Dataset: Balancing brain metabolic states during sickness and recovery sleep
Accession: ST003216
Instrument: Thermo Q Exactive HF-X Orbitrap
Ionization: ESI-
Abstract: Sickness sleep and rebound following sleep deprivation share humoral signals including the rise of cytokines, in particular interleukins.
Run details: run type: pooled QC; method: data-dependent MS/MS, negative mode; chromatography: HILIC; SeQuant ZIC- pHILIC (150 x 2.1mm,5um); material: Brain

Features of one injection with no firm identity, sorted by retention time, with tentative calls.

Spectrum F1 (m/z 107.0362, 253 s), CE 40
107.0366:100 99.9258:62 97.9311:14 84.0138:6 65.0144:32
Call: Best ion formula, uncertain: C4H3N4-.

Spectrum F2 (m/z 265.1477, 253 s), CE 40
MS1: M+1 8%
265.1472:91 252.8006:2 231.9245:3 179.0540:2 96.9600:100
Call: Tentatively Dodecyl sulfate, CCCCCCCCCCCCOS(=O)(=O)O or a related isomer (C12H26O4S, [M-H]-). Likely class: Organic sulfuric acids and derivatives.
Peak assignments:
96.9600 = HO4S-
265.1472 = C12H25O4S- precursor
Chance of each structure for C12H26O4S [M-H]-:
Dodecyl sulfate, CCCCCCCCCCCCOS(=O)(=O)O 52%
dodecan-5-yl hydrogen sulfate, CCCCCCCC(CCCC)OS(=O)(=O)O 3%
not listed 45%

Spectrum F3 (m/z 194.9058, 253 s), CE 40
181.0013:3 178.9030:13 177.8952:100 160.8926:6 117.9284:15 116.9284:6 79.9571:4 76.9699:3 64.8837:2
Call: Likely inorganic or metal-containing ion.

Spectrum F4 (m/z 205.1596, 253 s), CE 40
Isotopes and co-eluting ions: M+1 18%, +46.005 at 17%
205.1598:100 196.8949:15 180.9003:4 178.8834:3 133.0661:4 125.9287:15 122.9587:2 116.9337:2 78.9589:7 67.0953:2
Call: Best ion formula, uncertain: C14H21O-. This spectrum alone may not be enough to confirm it.

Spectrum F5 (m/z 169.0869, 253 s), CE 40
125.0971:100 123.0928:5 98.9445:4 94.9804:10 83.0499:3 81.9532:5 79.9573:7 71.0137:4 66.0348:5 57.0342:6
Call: Losses from the precursor: CO2 to 125.0971. Tentative formulas, best first: C9H13O3- (score 0.74, explains 45%). Top candidate: [M-H]- of C9H14O3. Under C9H13O3-: main product ions: 125.0971 C8H13O-, 57.0342 C3H5O-. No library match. The spectrum may be mixed.

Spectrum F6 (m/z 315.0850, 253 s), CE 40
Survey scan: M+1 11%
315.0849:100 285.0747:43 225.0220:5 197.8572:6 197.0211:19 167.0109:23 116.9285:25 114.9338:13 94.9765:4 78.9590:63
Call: Best ion formula, uncertain: C10H20O9P-.
Peak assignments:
78.9590 = O3P-
167.0109 = C4H8O5P-
197.0211 = C5H10O6P-
285.0747 = C9H18O8P- (loss of CH2O)
315.0849 = C10H20O9P- precursor

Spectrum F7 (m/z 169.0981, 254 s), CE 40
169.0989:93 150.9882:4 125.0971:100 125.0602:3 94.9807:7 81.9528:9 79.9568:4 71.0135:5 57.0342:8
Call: Best ion formula, uncertain: C8H13N2O2-. The spectrum may be mixed.

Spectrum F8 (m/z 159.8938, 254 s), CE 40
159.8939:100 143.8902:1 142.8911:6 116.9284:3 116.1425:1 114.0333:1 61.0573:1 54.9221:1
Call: Likely inorganic or metal-containing ion.

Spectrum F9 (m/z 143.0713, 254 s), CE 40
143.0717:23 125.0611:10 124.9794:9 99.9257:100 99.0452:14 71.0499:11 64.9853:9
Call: The ion is C7H11O3-. The spectrum may be mixed.

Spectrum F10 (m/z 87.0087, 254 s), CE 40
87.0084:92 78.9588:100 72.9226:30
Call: Best ion formula, uncertain: C3H3O3-. This scan alone may not settle the call. The spectrum may be mixed.

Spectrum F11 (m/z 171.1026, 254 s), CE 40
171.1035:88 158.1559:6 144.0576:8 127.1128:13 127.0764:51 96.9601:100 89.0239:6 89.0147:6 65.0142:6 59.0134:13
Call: Best ion formula, uncertain: C9H15O3-. The spectrum may be mixed.

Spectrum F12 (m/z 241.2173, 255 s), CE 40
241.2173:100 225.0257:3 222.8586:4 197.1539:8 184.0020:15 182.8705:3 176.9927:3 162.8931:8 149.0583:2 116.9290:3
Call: Ion C15H29O2-, likely [M-H]- of C15H30O2; structure open. The spectrum may be mixed.

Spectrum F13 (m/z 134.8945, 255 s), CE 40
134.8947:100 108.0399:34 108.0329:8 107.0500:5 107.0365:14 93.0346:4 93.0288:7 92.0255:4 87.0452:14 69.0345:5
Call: Formula: undetermined. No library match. The spectrum may be mixed.

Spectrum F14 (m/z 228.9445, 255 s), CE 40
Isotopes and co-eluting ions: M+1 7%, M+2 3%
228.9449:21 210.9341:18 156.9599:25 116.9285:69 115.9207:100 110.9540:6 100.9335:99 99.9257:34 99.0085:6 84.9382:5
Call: Likely inorganic or metal-containing ion.

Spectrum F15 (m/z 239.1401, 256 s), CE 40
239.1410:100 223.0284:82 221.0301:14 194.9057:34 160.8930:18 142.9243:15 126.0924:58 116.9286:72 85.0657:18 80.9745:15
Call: Formula: undetermined. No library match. The spectrum may be mixed.

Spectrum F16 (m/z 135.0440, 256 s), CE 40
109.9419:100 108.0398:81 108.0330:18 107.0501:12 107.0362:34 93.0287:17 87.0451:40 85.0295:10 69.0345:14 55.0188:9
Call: Formula: undetermined. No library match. The spectrum may be mixed.

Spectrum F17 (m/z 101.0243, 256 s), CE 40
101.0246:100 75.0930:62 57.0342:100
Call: Best ion formula, uncertain: C4H5O3-. This ion alone may not settle the call. The spectrum may be mixed.
Peak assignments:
57.0342 = C3H5O- (loss of CO2)
101.0246 = C4H5O3- precursor

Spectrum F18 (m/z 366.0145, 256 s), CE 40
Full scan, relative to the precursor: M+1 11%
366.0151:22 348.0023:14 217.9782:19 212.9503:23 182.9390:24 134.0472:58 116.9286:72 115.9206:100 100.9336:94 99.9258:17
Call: Likely inorganic or metal-containing ion.

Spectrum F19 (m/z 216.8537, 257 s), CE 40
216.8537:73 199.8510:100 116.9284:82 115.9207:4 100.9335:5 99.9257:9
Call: Likely inorganic or metal-containing ion.

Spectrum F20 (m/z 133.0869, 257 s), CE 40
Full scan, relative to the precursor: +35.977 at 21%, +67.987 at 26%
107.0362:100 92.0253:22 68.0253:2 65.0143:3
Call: Best ion formula, uncertain: C6H13O3-. This ion alone may not settle the call. Some main peaks are unassigned, so the spectrum may be mixed.

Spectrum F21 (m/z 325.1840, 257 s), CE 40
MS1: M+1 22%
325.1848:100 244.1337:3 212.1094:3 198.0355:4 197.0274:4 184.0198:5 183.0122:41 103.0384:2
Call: Tentatively 4-dodecan-6-ylbenzenesulfonic acid, CCCCCCC(CCCCC)c1ccc(S(=O)(=O)O)cc1 or a related isomer (C18H30O3S, [M-H]-).
Peak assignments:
183.0122 = C8H7O3S-
184.0198 = C8H8O3S-•
197.0274 = C9H9O3S-
325.1848 = C18H29O3S- precursor
Chance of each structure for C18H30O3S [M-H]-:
4-dodecan-3-ylbenzenesulfonic acid, CCCCCCCCCC(CC)c1ccc(S(=O)(=O)O)cc1 30%
4-dodecan-2-ylbenzenesulfonic acid, CCCCCCCCCCC(C)c1ccc(S(=O)(=O)O)cc1 9%
4-dodecan-6-ylbenzenesulfonic acid, CCCCCCC(CCCCC)c1ccc(S(=O)(=O)O)cc1 3%
4-(4,6,8-trimethylnonan-3-yl)benzenesulfonic acid, CCC(c1ccc(S(=O)(=O)O)cc1)C(C)CC(C)CC(C)C 3%
not listed 55%

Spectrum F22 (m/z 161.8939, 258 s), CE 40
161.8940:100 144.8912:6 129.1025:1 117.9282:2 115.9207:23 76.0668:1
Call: Likely inorganic or metal-containing ion.

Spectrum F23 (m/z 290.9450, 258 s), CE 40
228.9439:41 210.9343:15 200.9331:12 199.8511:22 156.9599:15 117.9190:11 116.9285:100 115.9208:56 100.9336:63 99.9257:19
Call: Likely inorganic or metal-containing ion.

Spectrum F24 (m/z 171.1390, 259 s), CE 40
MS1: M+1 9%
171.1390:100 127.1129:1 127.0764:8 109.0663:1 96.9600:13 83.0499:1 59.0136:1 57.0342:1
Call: Ion C10H19O2-, likely [M-H]- of C10H20O2; structure open.

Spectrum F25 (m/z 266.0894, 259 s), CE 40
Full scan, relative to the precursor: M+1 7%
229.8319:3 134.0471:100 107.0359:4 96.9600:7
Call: [M-H]- of C10H13N5O4; best candidate, uncertain: Adenosine, Nc1ncnc2c1ncn2C1OC(CO)C(O)C1O.
Peak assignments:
134.0471 = C5H4N5-
Chance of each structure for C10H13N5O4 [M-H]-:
Adenosine, Nc1ncnc2c1ncn2C1OC(CO)C(O)C1O 52%
4-(6-aminopurin-9-yl)-2-(hydroxymethyl)oxolane-3,4-diol, Nc1ncnc2c1ncn2C1(O)COC(CO)C1O 4%
not listed 44%

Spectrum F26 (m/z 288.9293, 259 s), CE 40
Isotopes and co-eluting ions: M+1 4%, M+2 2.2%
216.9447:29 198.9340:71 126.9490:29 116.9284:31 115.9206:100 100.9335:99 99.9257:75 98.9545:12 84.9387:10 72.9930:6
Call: Likely inorganic or metal-containing ion.

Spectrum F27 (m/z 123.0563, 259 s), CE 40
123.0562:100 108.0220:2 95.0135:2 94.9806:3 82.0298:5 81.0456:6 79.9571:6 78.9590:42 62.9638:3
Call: Ion C6H7N2O-, likely [M-H]- of C6H8N2O; structure open.

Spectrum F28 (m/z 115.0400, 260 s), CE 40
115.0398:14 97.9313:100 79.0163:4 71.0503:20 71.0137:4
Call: Ion C5H7O3-, likely [M-H]- of C5H8O3; structure open. The spectrum may be mixed.

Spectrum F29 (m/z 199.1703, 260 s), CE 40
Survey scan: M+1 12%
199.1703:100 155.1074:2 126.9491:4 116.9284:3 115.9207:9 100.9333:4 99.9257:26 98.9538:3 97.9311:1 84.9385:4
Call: The ion is C12H23O2-.

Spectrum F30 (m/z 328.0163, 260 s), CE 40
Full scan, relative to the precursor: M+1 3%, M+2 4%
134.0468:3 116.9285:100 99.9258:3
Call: Likely inorganic or metal-containing ion.

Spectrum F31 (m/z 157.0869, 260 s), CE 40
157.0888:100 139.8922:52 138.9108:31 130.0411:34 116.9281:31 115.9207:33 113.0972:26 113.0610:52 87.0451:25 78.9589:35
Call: Ion C8H13O3-, likely [M-H]- of C8H14O3; structure open. The spectrum may be mixed.

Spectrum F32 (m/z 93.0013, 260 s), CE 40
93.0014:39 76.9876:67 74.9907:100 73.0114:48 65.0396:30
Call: Best ion formula, uncertain: C2H5O2S-. This ion alone may not settle the call. The spectrum may be mixed.

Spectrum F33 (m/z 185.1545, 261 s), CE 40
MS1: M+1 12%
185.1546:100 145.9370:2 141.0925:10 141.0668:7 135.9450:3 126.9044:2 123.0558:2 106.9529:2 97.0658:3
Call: Ion C11H21O2-, likely [M-H]- of C11H22O2; structure open.

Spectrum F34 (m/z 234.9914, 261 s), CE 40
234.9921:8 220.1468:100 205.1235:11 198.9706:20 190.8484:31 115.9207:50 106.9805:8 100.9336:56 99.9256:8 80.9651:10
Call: Likely metal adduct ion. The spectrum may be mixed.
